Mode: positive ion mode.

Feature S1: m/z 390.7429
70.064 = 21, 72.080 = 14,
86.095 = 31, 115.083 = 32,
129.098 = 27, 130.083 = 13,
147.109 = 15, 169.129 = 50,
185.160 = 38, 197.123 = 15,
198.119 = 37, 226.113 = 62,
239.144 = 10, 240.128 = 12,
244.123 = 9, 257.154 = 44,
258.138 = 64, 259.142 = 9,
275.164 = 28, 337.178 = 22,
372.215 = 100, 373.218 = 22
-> By mass alone: 72.080 C4H10N+, 70.064 C4H8N+. Often a marker: 70.064 (proline immonium); isomers are possible. No formula scored well. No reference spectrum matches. It comes off at 2.8 min.

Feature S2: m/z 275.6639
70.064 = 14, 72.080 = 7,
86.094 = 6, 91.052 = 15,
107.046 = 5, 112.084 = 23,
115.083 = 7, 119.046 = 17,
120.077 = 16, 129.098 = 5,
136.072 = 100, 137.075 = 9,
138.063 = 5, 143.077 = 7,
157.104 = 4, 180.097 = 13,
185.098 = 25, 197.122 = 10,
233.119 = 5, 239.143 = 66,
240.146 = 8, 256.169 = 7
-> By mass alone: 72.080 C4H10N+, 70.064 C4H8N+. No formula scored well. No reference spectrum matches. It comes off at 2.8 min.

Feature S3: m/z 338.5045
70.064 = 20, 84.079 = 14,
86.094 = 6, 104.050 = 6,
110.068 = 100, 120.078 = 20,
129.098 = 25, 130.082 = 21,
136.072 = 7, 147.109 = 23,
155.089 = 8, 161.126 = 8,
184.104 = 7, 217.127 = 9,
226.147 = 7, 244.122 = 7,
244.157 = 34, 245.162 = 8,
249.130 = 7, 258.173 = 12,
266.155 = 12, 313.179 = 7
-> By mass alone: 104.050 C7H6N+, 70.064 C4H8N+. Often a marker: 70.064 (proline immonium); isomers are possible. No formula scored well. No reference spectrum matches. It comes off at 2.8 min.

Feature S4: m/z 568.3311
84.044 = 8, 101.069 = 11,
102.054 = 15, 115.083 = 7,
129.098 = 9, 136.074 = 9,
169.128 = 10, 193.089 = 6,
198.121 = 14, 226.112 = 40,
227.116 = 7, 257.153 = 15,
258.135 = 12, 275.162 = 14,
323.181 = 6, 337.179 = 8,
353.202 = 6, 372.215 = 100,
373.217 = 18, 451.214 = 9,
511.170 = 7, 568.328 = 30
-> By mass alone: 102.054 C4H8NO2+, 84.044 C4H6NO+. No formula scored well. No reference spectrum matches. It comes off at 2.8 min.

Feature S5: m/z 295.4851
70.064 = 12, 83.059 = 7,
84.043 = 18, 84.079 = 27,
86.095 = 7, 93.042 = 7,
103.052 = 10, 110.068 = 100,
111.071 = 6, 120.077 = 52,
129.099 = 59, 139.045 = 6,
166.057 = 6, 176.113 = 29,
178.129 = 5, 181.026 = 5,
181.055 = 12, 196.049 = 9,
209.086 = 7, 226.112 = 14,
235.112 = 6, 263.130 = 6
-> By mass alone: 86.095 C5H12N+, 70.064 C4H8N+. No formula scored well. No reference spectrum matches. It comes off at 2.8 min.

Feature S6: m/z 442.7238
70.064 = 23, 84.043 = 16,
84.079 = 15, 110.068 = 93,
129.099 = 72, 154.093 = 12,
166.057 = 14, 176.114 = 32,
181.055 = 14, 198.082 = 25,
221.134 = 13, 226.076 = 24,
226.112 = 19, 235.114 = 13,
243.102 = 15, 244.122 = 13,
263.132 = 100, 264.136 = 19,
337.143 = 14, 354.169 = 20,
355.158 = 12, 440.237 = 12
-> By mass alone: 70.064 C4H8N+. Often a marker: 70.064 (proline immonium); isomers are possible. No formula scored well. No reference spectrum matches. It comes off at 2.8 min.

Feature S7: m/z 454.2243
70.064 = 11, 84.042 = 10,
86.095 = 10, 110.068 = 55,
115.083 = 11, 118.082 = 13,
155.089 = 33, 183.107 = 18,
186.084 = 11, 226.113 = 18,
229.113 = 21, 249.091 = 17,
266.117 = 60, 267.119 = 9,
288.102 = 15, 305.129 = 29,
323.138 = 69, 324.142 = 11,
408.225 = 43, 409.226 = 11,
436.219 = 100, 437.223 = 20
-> By mass alone: 86.095 C5H12N+, 70.064 C4H8N+. No formula scored well. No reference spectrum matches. It comes off at 2.8 min.

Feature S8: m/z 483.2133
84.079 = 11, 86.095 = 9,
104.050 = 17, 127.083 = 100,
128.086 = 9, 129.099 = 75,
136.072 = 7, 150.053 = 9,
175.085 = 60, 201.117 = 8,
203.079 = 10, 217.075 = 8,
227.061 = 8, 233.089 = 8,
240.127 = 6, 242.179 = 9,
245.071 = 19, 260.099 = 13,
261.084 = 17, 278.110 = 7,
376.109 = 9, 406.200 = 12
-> By mass alone: 104.050 C7H6N+, 86.095 C5H12N+, 84.079 C5H10N+. No formula scored well. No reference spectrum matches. It comes off at 2.8 min.

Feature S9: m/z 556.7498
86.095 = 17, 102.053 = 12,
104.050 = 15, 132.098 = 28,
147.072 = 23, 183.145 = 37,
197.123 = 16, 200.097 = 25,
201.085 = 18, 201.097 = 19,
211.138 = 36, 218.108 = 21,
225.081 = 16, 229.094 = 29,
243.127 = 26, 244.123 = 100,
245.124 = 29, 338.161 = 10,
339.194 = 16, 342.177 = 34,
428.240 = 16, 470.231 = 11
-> By mass alone: 104.050 C7H6N+, 86.095 C5H12N+. Often a marker: 86.095 (leucine or isoleucine immonium); isomers are possible. No formula scored well. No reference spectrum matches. It comes off at 2.9 min.

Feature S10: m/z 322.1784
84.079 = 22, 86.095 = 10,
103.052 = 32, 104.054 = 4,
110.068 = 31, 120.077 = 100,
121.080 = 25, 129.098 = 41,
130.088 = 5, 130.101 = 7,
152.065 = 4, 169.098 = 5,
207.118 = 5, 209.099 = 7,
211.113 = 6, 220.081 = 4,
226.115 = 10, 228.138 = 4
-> Tentative composition C16H24N3O4+. This scan alone may not settle the call. It comes off at 2.9 min.

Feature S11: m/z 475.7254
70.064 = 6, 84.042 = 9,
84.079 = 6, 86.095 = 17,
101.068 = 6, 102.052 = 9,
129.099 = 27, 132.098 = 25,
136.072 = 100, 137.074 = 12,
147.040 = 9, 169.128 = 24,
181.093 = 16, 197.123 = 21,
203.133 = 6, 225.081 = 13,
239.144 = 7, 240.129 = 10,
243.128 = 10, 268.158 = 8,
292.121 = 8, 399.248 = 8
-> By mass alone: 86.095 C5H12N+, 70.064 C4H8N+. Often a marker: 86.095 (leucine or isoleucine immonium); isomers are possible. No formula scored well. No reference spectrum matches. It comes off at 2.9 min.

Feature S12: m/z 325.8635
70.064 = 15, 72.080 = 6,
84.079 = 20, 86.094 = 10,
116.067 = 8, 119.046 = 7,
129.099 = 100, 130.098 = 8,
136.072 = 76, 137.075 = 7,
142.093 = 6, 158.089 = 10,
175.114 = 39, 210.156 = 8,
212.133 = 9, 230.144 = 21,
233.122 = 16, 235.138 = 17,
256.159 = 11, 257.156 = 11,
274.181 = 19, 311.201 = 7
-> By mass alone: 72.080 C4H10N+, 70.064 C4H8N+. Often a marker: 70.064 (proline immonium); isomers are possible. No formula scored well. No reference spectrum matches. It comes off at 2.9 min.

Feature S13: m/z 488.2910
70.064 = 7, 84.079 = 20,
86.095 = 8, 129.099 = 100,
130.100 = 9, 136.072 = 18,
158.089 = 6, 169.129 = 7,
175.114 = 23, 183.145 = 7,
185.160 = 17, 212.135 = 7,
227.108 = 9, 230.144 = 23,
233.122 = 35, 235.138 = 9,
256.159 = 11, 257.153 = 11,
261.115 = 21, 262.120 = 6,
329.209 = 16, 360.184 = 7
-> By mass alone: 86.095 C5H12N+, 84.079 C5H10N+, 70.064 C4H8N+. Often a marker: 84.079 (lysine or pipecolate immonium); isomers are possible. No formula scored well. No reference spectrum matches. It comes off at 2.9 min.

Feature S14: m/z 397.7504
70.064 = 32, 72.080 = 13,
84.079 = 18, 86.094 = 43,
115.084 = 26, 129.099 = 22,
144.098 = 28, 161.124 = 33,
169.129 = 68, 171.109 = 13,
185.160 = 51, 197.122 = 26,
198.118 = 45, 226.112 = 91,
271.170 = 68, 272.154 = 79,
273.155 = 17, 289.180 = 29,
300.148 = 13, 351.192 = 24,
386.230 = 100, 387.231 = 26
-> By mass alone: 72.080 C4H10N+, 70.064 C4H8N+. Often a marker: 70.064 (proline immonium); isomers are possible. No formula scored well. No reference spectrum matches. It comes off at 3.0 min.

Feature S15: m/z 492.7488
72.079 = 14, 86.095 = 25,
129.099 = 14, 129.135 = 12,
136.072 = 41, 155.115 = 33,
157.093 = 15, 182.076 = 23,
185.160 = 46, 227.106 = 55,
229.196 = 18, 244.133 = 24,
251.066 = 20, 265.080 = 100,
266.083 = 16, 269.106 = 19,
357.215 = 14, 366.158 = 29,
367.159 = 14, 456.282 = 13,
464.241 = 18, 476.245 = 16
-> By mass alone: 86.095 C5H12N+, 72.079 C4H10N+. Often a marker: 86.095 (leucine or isoleucine immonium); isomers are possible. No formula scored well. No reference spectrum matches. It comes off at 3.0 min.

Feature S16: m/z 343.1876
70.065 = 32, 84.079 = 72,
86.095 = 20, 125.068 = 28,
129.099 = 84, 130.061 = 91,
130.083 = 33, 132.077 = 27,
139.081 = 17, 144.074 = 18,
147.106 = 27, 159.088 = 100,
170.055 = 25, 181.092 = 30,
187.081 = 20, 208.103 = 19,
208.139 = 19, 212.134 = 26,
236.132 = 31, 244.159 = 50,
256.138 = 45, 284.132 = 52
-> By mass alone: 86.095 C5H12N+, 70.065 C4H8N+. Often a marker: 86.095 (leucine or isoleucine immonium), 70.065 (proline immonium); isomers are possible. No formula scored well. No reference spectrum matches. It comes off at 3.0 min.

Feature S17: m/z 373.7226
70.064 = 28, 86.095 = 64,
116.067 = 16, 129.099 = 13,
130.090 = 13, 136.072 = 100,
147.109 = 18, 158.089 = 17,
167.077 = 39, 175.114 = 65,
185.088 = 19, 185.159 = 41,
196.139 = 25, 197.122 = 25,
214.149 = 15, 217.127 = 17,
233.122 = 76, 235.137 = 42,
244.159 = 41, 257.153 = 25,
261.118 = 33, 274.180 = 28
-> By mass alone: 86.095 C5H12N+, 70.064 C4H8N+. Often a marker: 86.095 (leucine or isoleucine immonium), 70.064 (proline immonium); isomers are possible. No formula scored well. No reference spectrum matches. It comes off at 3.0 min.

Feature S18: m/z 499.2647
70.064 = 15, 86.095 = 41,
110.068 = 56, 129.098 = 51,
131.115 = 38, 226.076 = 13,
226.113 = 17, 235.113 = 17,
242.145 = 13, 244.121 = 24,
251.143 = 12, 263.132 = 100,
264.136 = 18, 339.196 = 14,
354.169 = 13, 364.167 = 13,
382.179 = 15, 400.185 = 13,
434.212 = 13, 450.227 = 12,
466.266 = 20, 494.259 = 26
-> By mass alone: 86.095 C5H12N+, 70.064 C4H8N+. Often a marker: 86.095 (leucine or isoleucine immonium), 70.064 (proline immonium); isomers are possible. No formula scored well. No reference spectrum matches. It comes off at 3.1 min.

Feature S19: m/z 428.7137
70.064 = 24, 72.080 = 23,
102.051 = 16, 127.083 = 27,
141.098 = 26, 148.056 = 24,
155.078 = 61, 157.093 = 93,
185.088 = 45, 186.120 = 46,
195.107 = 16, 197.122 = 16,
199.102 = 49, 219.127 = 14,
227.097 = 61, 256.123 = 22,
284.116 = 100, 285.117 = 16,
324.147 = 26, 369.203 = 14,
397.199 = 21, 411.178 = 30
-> By mass alone: 72.080 C4H10N+, 70.064 C4H8N+. Often a marker: 70.064 (proline immonium); isomers are possible. No formula scored well. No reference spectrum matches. It comes off at 3.1 min.

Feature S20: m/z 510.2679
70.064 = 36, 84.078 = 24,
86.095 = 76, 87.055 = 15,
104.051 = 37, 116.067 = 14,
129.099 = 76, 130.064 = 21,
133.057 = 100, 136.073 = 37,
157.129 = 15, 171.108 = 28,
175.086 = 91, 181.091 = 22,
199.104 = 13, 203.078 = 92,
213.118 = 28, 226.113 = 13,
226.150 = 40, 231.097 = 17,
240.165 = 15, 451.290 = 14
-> By mass alone: 87.055 C3H7N2O+, 86.095 C5H12N+, 70.064 C4H8N+. Often a marker: 86.095 (leucine or isoleucine immonium), 70.064 (proline immonium); isomers are possible. No formula scored well. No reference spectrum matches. It comes off at 3.1 min.

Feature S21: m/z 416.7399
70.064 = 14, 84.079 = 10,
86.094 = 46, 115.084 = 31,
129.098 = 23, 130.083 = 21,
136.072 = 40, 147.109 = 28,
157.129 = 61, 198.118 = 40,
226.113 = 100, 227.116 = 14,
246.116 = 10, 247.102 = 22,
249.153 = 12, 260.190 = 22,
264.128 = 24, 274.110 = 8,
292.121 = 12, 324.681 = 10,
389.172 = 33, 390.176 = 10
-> By mass alone: 70.064 C4H8N+. No formula scored well. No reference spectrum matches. It comes off at 3.1 min.

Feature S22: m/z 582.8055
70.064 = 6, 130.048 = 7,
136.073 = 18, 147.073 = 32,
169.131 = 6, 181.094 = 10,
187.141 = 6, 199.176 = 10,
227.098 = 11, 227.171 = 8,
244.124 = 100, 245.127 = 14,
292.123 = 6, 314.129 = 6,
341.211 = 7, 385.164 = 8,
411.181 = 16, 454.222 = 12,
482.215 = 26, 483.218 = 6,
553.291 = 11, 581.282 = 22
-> By mass alone: 70.064 C4H8N+. No formula scored well. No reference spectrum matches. It comes off at 3.2 min.

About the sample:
Source: Mus musculus
Instrument: impact
Method: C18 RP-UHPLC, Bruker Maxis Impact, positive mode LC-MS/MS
